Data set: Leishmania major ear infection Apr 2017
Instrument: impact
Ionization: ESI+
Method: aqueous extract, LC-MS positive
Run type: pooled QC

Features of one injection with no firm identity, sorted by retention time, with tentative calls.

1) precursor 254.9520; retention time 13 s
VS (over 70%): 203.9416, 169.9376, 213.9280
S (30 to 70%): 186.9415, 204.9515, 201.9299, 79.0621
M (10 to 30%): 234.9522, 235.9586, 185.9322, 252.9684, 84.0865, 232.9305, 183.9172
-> Reads as inorganic or metal-containing ion. This scan alone may not settle the call.

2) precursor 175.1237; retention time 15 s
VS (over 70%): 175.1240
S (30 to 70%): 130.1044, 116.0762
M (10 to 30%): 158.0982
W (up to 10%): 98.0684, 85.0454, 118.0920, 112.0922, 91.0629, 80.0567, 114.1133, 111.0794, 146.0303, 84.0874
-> Neutral losses: NH3 to 158.0982.

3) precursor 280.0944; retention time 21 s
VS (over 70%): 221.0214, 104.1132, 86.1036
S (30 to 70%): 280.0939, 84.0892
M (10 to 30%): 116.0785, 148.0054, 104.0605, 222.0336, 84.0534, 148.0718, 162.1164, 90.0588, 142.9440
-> Tentative composition C8H20NNaO6P+. This scan alone may not settle the call.

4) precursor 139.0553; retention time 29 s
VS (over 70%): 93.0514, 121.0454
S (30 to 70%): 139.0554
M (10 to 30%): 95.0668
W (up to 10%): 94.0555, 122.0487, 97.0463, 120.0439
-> Neutral losses: H2O to 121.0454, CO2 to 95.0668, CH2O2 to 93.0514.

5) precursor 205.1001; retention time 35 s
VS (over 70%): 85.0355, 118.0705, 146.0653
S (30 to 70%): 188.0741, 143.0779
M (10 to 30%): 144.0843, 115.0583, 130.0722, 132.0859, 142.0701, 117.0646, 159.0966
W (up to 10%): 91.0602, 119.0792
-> Neutral losses: NH3 to 188.0741, CH2O2 to 159.0966.

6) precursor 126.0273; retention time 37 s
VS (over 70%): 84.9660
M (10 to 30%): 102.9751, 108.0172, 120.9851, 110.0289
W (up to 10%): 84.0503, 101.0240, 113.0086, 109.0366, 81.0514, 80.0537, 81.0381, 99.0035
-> Reads as inorganic or metal-containing ion.

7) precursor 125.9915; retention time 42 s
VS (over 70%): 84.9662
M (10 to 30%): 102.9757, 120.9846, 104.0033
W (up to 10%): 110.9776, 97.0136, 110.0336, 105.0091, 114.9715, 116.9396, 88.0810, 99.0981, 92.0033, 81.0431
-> Reads as inorganic or metal-containing ion.

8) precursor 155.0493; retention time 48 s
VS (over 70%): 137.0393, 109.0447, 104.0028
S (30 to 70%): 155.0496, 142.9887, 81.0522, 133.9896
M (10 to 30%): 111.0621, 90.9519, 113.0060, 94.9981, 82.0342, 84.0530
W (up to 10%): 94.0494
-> Neutral losses: H2O to 137.0393, CH2O2 to 109.0447.

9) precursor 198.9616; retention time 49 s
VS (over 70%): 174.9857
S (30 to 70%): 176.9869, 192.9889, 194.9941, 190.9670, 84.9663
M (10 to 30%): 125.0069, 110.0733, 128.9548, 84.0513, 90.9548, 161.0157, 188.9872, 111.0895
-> No annotation.

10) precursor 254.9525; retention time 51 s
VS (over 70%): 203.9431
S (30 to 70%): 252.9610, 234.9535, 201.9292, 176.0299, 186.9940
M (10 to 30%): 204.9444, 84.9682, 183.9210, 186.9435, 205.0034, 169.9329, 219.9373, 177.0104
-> Reads as inorganic or metal-containing ion. This scan alone may not settle the call.

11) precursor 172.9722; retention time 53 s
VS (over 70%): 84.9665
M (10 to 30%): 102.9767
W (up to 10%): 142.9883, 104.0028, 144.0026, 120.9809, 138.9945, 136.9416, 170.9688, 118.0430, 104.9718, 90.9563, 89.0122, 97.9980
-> Reads as inorganic or metal-containing ion. This scan alone may not settle the call.

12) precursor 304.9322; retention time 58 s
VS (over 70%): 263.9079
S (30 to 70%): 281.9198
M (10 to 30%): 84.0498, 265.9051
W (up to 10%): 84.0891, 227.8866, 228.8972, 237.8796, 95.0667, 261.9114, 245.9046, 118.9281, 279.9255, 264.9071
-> Reads as inorganic or metal-containing ion. This scan alone may not settle the call.

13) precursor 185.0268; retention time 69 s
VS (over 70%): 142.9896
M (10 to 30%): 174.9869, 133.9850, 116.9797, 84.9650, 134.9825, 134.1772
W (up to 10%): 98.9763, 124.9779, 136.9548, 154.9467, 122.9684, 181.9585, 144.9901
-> Reads as inorganic or metal-containing ion. This scan alone may not settle the call.

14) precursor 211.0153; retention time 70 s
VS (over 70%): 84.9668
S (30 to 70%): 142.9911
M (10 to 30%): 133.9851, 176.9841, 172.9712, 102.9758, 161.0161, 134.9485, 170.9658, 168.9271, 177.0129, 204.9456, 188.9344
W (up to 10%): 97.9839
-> Reads as inorganic or metal-containing ion. This scan alone may not settle the call.

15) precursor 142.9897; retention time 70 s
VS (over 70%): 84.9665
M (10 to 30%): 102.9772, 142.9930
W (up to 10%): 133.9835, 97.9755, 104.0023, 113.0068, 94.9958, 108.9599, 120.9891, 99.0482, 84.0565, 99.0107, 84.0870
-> Reads as inorganic or metal-containing ion.

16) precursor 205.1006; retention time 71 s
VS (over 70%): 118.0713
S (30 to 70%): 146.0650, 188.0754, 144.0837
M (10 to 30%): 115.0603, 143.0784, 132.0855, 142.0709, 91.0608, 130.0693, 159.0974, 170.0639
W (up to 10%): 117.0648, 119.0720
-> Neutral losses: NH3 to 188.0754, H2O + NH3 to 170.0639, C2H5NO2 to 130.0693.

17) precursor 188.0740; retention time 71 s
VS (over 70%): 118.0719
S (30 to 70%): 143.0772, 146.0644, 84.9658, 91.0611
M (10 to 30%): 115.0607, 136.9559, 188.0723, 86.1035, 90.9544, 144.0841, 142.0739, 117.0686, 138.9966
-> Neutral losses: C2H2O to 146.0644, CO2 to 144.0841.

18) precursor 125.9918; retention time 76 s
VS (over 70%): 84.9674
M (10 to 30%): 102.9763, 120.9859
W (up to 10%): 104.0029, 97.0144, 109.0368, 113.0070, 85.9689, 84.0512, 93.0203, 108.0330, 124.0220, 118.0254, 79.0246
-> Reads as inorganic or metal-containing ion.

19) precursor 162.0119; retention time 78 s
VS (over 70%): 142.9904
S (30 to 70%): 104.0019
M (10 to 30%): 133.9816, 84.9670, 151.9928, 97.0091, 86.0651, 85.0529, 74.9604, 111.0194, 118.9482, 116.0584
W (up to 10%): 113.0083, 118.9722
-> Neutral losses: C2H4 to 133.9816.

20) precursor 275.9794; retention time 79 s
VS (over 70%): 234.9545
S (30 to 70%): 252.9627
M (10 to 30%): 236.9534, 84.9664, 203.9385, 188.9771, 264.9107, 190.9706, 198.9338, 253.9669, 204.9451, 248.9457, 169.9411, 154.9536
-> Reads as inorganic or metal-containing ion. This scan alone may not settle the call.

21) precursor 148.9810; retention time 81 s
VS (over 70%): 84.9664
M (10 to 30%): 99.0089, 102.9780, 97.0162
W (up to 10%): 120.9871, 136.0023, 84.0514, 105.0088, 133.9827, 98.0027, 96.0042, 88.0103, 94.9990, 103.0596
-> Reads as inorganic or metal-containing ion. This scan alone may not settle the call.

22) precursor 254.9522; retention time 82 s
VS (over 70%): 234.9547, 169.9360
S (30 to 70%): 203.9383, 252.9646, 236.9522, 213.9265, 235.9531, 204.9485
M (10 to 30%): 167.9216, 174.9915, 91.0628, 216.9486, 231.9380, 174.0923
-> Reads as inorganic or metal-containing ion. This scan alone may not settle the call.

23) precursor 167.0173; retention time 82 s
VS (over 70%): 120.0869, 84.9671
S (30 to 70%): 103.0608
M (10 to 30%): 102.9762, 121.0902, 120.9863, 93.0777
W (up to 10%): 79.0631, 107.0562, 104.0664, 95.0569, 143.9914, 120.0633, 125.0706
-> Reads as inorganic or metal-containing ion. This scan alone may not settle the call.

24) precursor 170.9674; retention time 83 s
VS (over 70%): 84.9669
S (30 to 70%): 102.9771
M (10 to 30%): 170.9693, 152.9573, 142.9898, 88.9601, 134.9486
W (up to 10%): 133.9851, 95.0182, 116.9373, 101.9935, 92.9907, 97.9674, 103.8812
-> Reads as inorganic or metal-containing ion.

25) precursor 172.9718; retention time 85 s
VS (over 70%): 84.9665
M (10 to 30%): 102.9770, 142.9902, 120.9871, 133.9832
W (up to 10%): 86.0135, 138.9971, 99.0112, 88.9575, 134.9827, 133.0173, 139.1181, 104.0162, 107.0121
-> Reads as inorganic or metal-containing ion.

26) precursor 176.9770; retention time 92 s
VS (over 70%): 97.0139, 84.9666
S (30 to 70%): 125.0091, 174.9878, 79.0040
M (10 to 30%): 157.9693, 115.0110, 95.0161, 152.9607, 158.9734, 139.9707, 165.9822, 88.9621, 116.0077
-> Not annotated.

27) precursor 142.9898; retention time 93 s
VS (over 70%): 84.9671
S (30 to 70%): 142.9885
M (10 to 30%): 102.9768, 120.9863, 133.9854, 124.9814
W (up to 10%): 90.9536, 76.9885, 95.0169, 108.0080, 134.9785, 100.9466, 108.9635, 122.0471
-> Reads as inorganic or metal-containing ion. This scan alone may not settle the call.

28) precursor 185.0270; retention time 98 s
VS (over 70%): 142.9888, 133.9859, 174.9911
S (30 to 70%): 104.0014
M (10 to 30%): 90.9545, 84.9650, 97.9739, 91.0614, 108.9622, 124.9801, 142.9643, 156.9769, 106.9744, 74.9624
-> Reads as inorganic or metal-containing ion. This scan alone may not settle the call.

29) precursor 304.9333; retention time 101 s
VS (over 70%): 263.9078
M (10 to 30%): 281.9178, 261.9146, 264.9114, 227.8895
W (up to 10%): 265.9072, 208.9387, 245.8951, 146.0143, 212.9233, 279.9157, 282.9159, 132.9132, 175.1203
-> Reads as inorganic or metal-containing ion. This scan alone may not settle the call.
